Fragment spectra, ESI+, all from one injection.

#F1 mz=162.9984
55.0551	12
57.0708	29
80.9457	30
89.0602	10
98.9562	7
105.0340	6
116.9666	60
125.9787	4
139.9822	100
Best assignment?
Likely inorganic or metal-containing ion. Retention 5.0 min.

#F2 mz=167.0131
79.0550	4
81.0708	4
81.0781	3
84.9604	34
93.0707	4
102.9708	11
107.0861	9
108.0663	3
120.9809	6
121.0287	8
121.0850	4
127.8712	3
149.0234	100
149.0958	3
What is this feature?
Likely inorganic or metal-containing ion. This scan alone may not settle the call. Retention 5.0 min.

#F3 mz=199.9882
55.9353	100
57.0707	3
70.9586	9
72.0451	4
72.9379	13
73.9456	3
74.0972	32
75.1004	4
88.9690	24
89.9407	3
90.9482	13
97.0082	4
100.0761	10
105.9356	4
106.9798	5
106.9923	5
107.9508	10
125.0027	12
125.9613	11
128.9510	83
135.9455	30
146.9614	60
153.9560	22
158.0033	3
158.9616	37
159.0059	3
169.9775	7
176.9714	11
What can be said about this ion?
Likely inorganic or metal-containing ion. Retention 5.1 min.

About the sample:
Acquired on: Q Exactive
Preparation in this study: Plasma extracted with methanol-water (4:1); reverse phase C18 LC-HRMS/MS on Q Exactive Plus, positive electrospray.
Method: C18 positive, Q Exactive Plus
Run type: pooled QC
Title: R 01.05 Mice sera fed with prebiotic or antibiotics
Keywords: C57Bl/6, Mice, plasma
Repository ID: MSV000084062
